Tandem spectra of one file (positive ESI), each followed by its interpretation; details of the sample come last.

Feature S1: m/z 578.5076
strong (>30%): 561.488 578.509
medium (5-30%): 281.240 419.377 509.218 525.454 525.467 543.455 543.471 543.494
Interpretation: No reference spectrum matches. Ranked ion formulas (unconfirmed): C36H68NO4+ (score 0.11, explains 52%). RT = 4.3 min

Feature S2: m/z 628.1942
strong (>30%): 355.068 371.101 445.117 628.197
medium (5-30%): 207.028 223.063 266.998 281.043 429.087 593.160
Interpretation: Likely siloxane background ion. Estimated probability 0.95. RT = 3.7 min

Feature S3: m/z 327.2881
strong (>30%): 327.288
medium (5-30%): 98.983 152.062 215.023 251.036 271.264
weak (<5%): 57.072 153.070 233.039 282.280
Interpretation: Tentative composition C20H39O3+. RT = 3.4 min

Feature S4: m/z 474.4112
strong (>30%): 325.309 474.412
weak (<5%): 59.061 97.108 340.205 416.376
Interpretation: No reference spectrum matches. Ranked ion formulas (unconfirmed): C27H56NO5+ (score 0.27, explains 70%). RT = 3.7 min

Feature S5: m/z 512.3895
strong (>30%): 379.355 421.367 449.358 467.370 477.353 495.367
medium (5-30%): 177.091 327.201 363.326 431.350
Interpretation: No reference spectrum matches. No confident formula. Neutral losses: NH3 to 495.367, H2O + NH3 to 477.353, CH3NO to 467.370. RT = 3.9 min

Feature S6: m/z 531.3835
strong (>30%): 119.086 [C9H11+] 531.385 [precursor]
medium (5-30%): 133.065 [C9H9O+] 397.198 411.184
weak (<5%): 235.148 243.101 261.109 263.126 307.119
Interpretation: Likely formula C27H56O8 ([M+Na]+, ion C27H56NaO8+). Another ion of the same compound would help confirm this. Estimated probability 0.86. RT = 2.1 min

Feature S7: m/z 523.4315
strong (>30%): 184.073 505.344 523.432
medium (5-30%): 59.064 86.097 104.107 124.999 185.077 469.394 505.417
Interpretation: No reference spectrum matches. No confident formula. Fragments with one fitting formula: 104.107 C5H14NO+, 86.097 C5H12N+. RT = 2.2 min

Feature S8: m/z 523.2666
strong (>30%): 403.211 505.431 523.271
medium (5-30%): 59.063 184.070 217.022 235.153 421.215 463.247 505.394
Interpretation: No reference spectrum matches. No confident formula. Neutral losses: C2H4O2 to 463.247. RT = 2.5 min

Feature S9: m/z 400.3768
strong (>30%): 311.293 [C20H39O2+ (C4H11NO lost)] 400.376 [precursor]
weak (<5%): 199.069
Interpretation: Tentative composition C24H50NO3+. Estimated probability 0.90. RT = 3.3 min

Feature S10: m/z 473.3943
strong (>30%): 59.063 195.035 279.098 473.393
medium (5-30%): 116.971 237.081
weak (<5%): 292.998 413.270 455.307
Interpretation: Composition C26H53N2O5+; not identified further. Another ion of the same compound would help confirm this. Much of the strong signal is not assigned to this ion. RT = 4.4 min

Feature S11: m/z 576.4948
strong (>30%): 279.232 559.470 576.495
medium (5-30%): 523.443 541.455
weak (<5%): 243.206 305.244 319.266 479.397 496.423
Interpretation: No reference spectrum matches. Ranked ion formulas (unconfirmed): C36H66NO4+ (score 0.86, explains 63%). The first would be C36H62O4 as [M+NH4]+. Assuming C36H66NO4+: peaks explained: 559.470 C36H63O4+, 279.232 C18H31O2+. Neutral losses: NH3 to 559.470. RT = 4.5 min

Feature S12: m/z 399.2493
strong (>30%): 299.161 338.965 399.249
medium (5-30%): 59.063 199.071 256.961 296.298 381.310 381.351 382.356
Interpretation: Composition C18H40O7P+; not identified further. A better scan would help confirm this. RT = 4.1 min

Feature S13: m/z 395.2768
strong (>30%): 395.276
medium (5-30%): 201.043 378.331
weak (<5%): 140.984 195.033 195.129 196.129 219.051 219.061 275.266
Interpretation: Composition C21H40NaO5+; not identified further. Another ion of the same compound would help confirm this. RT = 3.3 min

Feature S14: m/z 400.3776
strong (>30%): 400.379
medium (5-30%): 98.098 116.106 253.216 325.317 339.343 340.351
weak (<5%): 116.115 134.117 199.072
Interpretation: Tentative composition C24H50NO3+. RT = 4.6 min

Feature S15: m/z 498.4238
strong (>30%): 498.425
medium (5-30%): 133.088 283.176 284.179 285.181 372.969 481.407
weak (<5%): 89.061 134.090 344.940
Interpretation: Tentative composition C26H58NO7+. What was isolated is the M+2 isotope of that ion. RT = 2.5 min

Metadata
Organism or sample type: Homo sapiens
Method: positive mode QTOF
Clinical group: healthy control
Material: fasted plasma
Study: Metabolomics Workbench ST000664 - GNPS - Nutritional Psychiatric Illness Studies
